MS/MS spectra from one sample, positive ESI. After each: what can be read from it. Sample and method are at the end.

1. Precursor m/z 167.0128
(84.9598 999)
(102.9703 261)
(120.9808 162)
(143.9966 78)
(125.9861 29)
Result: Reads as inorganic or metal-containing ion. (p = 0.80). Retention time: 47 s.

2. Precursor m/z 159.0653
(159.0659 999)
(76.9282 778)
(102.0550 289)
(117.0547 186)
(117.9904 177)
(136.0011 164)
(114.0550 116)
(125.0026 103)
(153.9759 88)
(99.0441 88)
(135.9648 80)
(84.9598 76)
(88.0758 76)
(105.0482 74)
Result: Tentative composition C7H11O4+. Possibly formed in the source. Much of the strong signal is not assigned to this ion. Retention time: 41 s.

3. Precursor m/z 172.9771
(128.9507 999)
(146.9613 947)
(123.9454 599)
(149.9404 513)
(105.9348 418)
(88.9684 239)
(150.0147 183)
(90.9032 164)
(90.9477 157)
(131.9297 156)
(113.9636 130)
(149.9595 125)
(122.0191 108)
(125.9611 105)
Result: Reads as inorganic or metal-containing ion. (p = 0.80). Retention time: 44 s.

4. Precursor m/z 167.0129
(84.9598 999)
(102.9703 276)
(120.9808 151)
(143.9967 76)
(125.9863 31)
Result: Reads as inorganic or metal-containing ion. (p = 0.80). Retention time: 42 s.

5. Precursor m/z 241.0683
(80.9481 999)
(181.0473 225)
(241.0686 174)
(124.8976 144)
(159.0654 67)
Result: Ion formula C9H14NaO6+; adduct and structure open. Much of the strong signal is not assigned to this ion. Retention time: 37 s.

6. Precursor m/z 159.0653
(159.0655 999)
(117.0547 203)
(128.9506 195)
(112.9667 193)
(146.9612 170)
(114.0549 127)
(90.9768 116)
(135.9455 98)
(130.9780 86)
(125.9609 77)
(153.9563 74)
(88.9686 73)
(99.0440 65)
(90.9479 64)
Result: Ion formula C7H11O4+; adduct and structure open. Possibly formed in the source. Retention time: 46 s.

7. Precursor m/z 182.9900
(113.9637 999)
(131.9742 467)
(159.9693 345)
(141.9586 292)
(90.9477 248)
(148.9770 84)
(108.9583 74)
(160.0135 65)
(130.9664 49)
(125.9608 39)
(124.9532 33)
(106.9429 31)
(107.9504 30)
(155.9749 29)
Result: Reads as inorganic or metal-containing ion. (p = 0.80). Retention time: 44 s.

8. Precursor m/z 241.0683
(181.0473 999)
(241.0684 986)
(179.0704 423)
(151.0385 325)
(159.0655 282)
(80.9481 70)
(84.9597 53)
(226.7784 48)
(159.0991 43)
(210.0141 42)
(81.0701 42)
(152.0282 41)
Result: Tentatively triacetin, CC(=O)OCC(COC(C)=O)OC(C)=O or a related isomer (C9H14O6, [M+Na]+). (p = 0.65). Retention time: 42 s.
Chance of each structure for C9H14O6 [M+Na]+: triacetin, CC(=O)OCC(COC(C)=O)OC(C)=O: 34%; 1,1-diacetyloxypropan-2-yl acetate, CC(=O)OC(C)C(OC(C)=O)OC(C)=O: 7%; something else: 59%
Annotated peaks: 81.0701: C6H9+; 151.0385: C8H7O3+; 159.0655: C7H11O4+; 181.0473: C7H10NaO4+; 241.0684: precursor

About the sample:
Source given for the study: environmental samples
MS platform: Q Exactive
Preparation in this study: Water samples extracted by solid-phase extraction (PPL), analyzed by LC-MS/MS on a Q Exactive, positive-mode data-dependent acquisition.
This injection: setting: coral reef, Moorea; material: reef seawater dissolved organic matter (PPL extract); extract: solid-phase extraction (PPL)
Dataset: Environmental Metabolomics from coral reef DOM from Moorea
